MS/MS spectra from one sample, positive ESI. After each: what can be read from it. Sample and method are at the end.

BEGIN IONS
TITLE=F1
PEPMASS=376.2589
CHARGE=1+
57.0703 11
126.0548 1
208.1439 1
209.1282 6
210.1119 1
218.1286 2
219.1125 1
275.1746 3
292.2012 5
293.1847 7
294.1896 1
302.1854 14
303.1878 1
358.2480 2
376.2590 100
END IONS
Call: [M+H]+ of C21H33N3O3, probably CC(C)(C)C(=O)Nc1cc(NC(=O)C(C)(C)C)cc(NC(=O)C(C)(C)C)c1. Class: Benzene and substituted derivatives. (p = 0.76). tR 5.3 min.
Possible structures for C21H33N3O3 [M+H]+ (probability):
- 0.76 CC(C)(C)C(=O)Nc1cc(NC(=O)C(C)(C)C)cc(NC(=O)C(C)(C)C)c1
- 0.24 other
Peaks:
- 376.2590 = C21H34N3O3+ (precursor)
- 358.2480 = C21H32N3O2+ (loss of H2O)
- 302.1854 = C17H24N3O2+ (loss of C4H10O)
- 293.1847 = C16H25N2O3+ (loss of C5H9N)
- 292.2012 = C16H26N3O2+ (piece *Nc1cc(NC(=O)C(C)(C)C)cc(NC(=O)C(C)(C)C)c1)
- 275.1746 = C16H23N2O2+ (piece *c1cc(NC(=O)C(C)(C)C)cc(NC(=O)C(C)(C)C)c1)
- 219.1125 = C12H15N2O2+ (loss of C9H19NO)
- 218.1286 = C12H16N3O+ (loss of C9H18O2)
- 210.1119 = C11H16NO3+ (loss of C10H18N2)
- 209.1282 = C11H17N2O2+ (loss of C10H17NO)
- 208.1439 = C11H18N3O+ (loss of C10H16O2)
- 126.0548 = C6H8NO2+
- 57.0703 = C4H9+ (piece *C(C)(C)C)

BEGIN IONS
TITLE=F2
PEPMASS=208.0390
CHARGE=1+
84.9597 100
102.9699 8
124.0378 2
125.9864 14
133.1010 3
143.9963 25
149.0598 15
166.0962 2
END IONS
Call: Reads as inorganic or metal-containing ion. (p = 0.80). tR 5.4 min.

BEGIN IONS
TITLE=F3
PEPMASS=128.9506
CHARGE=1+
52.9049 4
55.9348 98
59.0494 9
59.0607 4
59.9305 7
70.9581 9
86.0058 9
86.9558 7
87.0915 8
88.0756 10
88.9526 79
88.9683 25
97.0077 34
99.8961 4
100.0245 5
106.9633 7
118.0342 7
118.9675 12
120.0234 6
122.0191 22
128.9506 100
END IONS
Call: Reads as inorganic or metal-containing ion. (p = 0.80). tR 5.4 min.

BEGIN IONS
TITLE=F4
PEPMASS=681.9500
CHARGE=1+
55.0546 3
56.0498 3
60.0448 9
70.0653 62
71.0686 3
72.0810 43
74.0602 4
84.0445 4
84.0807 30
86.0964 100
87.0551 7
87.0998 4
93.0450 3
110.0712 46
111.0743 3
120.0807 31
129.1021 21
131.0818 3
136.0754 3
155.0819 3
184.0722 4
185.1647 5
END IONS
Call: Low-mass fragments fit 129.1021 C6H13N2O+, 120.0807 C8H10N+, 110.0712 C5H8N3+, 87.0551 C3H7N2O+, 86.0964 C5H12N+, 84.0807 C5H10N+, 72.0810 C4H10N+, 70.0653 C4H8N+, 60.0448 C2H6NO+. No formula scored well. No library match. tR 5.4 min.

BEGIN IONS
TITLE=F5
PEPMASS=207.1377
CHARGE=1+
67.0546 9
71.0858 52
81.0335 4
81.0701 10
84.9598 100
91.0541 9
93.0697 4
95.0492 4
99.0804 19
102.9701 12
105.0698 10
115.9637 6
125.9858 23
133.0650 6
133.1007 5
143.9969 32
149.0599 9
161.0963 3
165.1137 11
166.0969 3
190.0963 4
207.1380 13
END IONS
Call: Best ion formula, uncertain: C13H19O2+. A better scan would help confirm this. Much of the strong signal is not assigned to this ion. tR 5.4 min.

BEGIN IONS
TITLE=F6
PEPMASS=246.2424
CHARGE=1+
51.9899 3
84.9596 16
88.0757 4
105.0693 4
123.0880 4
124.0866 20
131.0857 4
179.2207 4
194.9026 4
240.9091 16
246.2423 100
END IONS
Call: Best ion formula, uncertain: C14H32NO2+. tR 5.5 min.

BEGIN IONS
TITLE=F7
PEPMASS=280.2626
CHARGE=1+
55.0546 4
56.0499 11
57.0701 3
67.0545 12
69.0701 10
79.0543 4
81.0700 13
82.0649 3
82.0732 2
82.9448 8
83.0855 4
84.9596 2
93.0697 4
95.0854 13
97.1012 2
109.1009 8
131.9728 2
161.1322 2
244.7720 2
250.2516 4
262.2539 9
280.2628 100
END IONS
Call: Tentatively the lipid SPB 18:2;O2 (C18H35NO2, [M+H-H2O]+). (p = 0.65). tR 5.5 min.
Peaks:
- 280.2628 = C18H34NO+ (precursor)
- 109.1009 = C8H13+ (loss of C10H21NO)
- 97.1012 = C7H13+ (loss of C11H21NO)
- 95.0854 = C7H11+ (loss of C11H23NO)
- 93.0697 = C7H9+ (loss of C11H25NO)
- 83.0855 = C6H11+ (loss of C12H23NO)
- 82.0649 = C5H8N+ (loss of C13H26O)
- 81.0700 = C6H9+ (loss of C12H25NO)
- 79.0543 = C6H7+
- 69.0701 = C5H9+
- 67.0545 = C5H7+
- 57.0701 = C4H9+
- 56.0499 = C3H6N+
- 55.0546 = C4H7+

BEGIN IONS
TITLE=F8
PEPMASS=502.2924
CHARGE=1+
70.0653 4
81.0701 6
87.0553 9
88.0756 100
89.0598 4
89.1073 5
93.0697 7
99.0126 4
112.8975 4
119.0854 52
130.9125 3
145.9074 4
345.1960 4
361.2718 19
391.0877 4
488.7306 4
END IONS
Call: Low-mass fragments fit 119.0854 C9H11+, 93.0697 C7H9+, 88.0756 C4H10NO+, 87.0553 C3H7N2O+, 81.0701 C6H9+. No formula scored well. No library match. tR 5.5 min.

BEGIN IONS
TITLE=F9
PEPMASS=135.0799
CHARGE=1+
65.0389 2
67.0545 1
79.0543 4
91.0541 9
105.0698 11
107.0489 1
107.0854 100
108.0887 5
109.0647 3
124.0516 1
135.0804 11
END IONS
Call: C9H11O+; most likely C9H10O as [M+H]+. No structure assigned. Class: Benzene and substituted derivatives. (p = 0.88). tR 5.5 min.
Possible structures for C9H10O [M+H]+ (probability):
- 0.15 3,4-Dimethylbenzaldehyde, Cc1ccc(C=O)cc1C
- 0.07 2,4-Dimethylbenzaldehyde, Cc1ccc(C=O)c(C)c1
- 0.04 3,5-Dimethylbenzaldehyde, Cc1cc(C)cc(C=O)c1
- 0.74 other
Peaks:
- 135.0804 = C9H11O+ (precursor)
- 107.0854 = C8H11+ (loss of CO)
- 105.0698 = C8H9+ (loss of CH2O)
- 91.0541 = C7H7+ (loss of C2H4O)
- 79.0543 = C6H7+ (loss of C3H4O)

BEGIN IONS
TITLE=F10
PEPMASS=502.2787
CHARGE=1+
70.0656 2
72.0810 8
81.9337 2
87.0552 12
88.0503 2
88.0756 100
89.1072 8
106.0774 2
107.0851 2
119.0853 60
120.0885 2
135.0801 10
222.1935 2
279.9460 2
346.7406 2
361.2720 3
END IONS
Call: Low-mass fragments fit 135.0801 C9H11O+, 119.0853 C9H11+, 89.1072 C4H13N2+, 88.0756 C4H10NO+, 87.0552 C3H7N2O+, 72.0810 C4H10N+. No formula scored well. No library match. tR 5.6 min.

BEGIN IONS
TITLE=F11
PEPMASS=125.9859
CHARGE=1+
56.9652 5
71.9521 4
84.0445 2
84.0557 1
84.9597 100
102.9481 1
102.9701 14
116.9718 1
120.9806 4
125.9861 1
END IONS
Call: Reads as calcium adduct ion (CaC3H4NO2+). (p = 0.65). tR 5.6 min.

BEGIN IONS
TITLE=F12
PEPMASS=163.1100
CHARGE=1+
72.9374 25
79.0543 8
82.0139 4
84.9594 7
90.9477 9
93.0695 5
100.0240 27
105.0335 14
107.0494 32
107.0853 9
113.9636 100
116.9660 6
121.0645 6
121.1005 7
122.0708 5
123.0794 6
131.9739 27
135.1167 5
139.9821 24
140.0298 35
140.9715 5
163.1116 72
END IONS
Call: Best ion formula, uncertain: C11H15O+. tR 5.6 min.

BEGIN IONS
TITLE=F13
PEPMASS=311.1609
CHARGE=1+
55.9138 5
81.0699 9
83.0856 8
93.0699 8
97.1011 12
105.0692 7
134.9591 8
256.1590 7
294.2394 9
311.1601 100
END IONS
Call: Best ion formula, uncertain: C18H24NaO3+. Another ion of the same compound would help confirm this. (p = 0.86). tR 5.6 min.
Peaks:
- 311.1601 = C18H24NaO3+ (precursor)
- 105.0692 = C8H9+
- 97.1011 = C7H13+
- 93.0699 = C7H9+
- 83.0856 = C6H11+
- 81.0699 = C6H9+

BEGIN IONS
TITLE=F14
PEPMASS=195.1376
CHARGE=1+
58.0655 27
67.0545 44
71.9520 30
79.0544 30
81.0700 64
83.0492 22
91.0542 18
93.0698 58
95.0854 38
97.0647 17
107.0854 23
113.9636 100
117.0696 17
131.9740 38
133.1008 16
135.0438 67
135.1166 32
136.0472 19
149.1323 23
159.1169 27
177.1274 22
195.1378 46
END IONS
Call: Composition C12H19O2+; not identified further. (p = 1.00). tR 5.6 min.
Peaks:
- 195.1378 = C12H19O2+ (precursor)
- 177.1274 = C12H17O+ (loss of H2O)
- 159.1169 = C12H15+ (loss of 2 H2O)
- 149.1323 = C11H17+ (loss of CH2O2)
- 135.1166 = C10H15+ (loss of C2H4O2)
- 133.1008 = C10H13+ (loss of C2H6O2)
- 117.0696 = C9H9+ (loss of C3H10O2)
- 107.0854 = C8H11+ (loss of C4H8O2)
- 97.0647 = C6H9O+ (loss of C6H10O)
- 95.0854 = C7H11+ (loss of C5H8O2)
- 93.0698 = C7H9+ (loss of C5H10O2)
- 91.0542 = C7H7+ (loss of C5H12O2)
- 83.0492 = C5H7O+ (loss of C7H12O)
- 81.0700 = C6H9+ (loss of C6H10O2)
- 79.0544 = C6H7+ (loss of C6H12O2)
- 67.0545 = C5H7+ (loss of C7H12O2)

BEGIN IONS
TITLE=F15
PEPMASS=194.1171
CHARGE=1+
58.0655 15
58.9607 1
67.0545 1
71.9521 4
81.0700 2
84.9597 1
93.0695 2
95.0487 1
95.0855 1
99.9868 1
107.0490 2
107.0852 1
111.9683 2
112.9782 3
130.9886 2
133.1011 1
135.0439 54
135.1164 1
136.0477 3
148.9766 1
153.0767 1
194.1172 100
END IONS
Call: [M]+ of C11H16NO2; best candidate, uncertain: (4-carboxyphenyl)methyl-trimethylazanium, C[N+](C)(C)Cc1ccc(C(=O)O)cc1. (p = 0.56). tR 5.6 min.
Possible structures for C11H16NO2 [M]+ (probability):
- 0.56 (4-carboxyphenyl)methyl-trimethylazanium, C[N+](C)(C)Cc1ccc(C(=O)O)cc1
- 0.06 (3-carboxyphenyl)methyl-trimethylazanium, C[N+](C)(C)Cc1cccc(C(=O)O)c1
- 0.38 other
Peaks:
- 194.1172 = C11H16NO2+ (precursor)
- 135.0439 = C8H7O2+ (loss of C3H9N)
- 58.0655 = C3H8N+ (loss of C8H8O2)

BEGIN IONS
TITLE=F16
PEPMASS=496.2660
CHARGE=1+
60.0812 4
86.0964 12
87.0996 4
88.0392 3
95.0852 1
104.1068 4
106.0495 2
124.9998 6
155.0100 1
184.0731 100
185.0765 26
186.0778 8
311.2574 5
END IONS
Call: Tentatively the lipid LPS 16:1 (C22H42NO9P, [M+H]+). (p = 0.55). tR 5.7 min.
Peaks:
- 311.2574 = C19H35O3+ (loss of C3H8NO6P)
- 184.0731 = C5H15NO4P+
- 124.9998 = C2H6O4P+
- 86.0964 = C5H12N+

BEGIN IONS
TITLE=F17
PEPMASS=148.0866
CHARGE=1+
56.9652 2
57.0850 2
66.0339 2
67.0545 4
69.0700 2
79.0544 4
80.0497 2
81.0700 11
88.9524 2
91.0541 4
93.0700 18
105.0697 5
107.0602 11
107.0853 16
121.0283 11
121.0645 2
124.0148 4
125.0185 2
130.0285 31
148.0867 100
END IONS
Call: Composition C8H10N3+; not identified further. tR 5.7 min.

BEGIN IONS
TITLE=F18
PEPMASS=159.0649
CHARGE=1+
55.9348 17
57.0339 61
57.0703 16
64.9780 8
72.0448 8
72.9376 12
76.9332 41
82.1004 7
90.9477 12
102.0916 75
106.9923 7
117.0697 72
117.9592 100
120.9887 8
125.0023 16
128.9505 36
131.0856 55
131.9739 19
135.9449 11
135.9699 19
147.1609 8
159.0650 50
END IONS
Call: Best ion formula, uncertain: C7H11O4+. A better scan would help confirm this. tR 5.7 min.

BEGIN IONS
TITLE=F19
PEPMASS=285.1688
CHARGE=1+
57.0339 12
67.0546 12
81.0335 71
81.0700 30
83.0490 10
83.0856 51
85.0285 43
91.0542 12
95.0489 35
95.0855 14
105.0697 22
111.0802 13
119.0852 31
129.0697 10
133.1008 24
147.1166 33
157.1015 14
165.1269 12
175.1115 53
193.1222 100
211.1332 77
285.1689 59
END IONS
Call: C15H25O5+; most likely C15H24O5 as [M+H]+. No structure assigned. Class: Fatty Acyls. (p = 0.72). tR 5.7 min.
Possible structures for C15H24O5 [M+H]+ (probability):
- 0.11 O=C(CCCCCCCc1ccco1)OCC(O)CO (in silico)
- 0.10 CCC=CCC1C(=O)CCC1CC(=O)OCC(O)CO
- 0.79 other
Peaks:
- 285.1689 = C15H25O5+ (precursor)
- 211.1332 = C12H19O3+ (loss of C3H6O2)
- 193.1222 = C12H17O2+ (loss of C3H8O3)
- 175.1115 = C12H15O+ (loss of C3H10O4)
- 165.1269 = C11H17O+ (loss of C4H8O4)
- 157.1015 = C12H13+ (loss of C3H12O5)
- 147.1166 = C11H15+ (loss of C4H10O5)
- 133.1008 = C10H13+ (loss of C5H12O5)
- 129.0697 = C10H9+ (loss of C5H16O5)
- 119.0852 = C9H11+ (loss of C6H14O5)
- 111.0802 = C7H11O+ (loss of C8H14O4)
- 105.0697 = C8H9+ (loss of C7H16O5)
- 95.0855 = C7H11+ (loss of C8H14O5)
- 95.0489 = C6H7O+ (loss of C9H18O4)
- 91.0542 = C7H7+ (loss of C8H18O5)
- 85.0285 = C4H5O2+
- 83.0856 = C6H11+
- 83.0490 = C5H7O+
- 81.0700 = C6H9+
- 81.0335 = C5H5O+
- 67.0546 = C5H7+
- 57.0339 = C3H5O+

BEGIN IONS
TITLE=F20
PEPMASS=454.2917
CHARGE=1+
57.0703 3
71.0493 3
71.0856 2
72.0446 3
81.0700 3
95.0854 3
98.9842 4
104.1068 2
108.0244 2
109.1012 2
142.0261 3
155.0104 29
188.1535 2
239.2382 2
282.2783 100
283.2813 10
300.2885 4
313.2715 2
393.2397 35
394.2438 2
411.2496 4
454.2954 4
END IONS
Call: Probably LPE 16:0, C21H44NO7P, as [M+H]+. (p = 0.82). tR 5.7 min.
Peaks:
- 454.2954 = C21H45NO7P+ (precursor)
- 393.2397 = C19H38O6P+ (loss of C2H7NO)
- 300.2885 = C18H38NO2+ (loss of C3H7O5P)
- 282.2783 = C18H36NO+ (loss of C3H9O6P)
- 155.0104 = C3H8O5P+
- 98.9842 = H4O4P+

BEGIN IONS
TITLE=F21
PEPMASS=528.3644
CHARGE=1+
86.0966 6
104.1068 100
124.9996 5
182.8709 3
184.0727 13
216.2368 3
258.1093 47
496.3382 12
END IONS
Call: Mass differences fit CH4O to 496.3382. Low-mass fragments fit 104.1068 C5H14NO+, 86.0966 C5H12N+. Tentative formulas, best first: C25H55NO8P+ (score 0.42, explains 90%). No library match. tR 5.8 min.

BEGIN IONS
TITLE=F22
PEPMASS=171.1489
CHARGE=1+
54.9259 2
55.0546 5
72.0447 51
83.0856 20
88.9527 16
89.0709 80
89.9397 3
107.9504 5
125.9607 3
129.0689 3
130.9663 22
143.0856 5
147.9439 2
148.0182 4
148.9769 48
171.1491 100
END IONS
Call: [M+H]+ of C9H18N2O; best candidate, uncertain: 3-Cyclohexyl-1,1-dimethylurea, CN(C)C(=O)NC1CCCCC1. (p = 0.58). tR 5.8 min.
Possible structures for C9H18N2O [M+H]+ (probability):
- 0.58 3-Cyclohexyl-1,1-dimethylurea, CN(C)C(=O)NC1CCCCC1
- 0.42 other
Peaks:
- 171.1491 = C9H19N2O+ (precursor)
- 89.0709 = C3H9N2O+ (loss of C6H10)
- 83.0856 = C6H11+ (loss of C3H8N2O)
- 72.0447 = C3H6NO+ (loss of C6H13N)
- 55.0546 = C4H7+ (loss of C5H12N2O)

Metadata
Sample origin: Mus musculus
Instrument: Q Exactive
Preparation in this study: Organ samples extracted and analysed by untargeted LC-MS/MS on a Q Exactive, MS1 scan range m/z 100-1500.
Material: trachea
Sex: female
Project: ABX 3D Mouse Plates 22-28
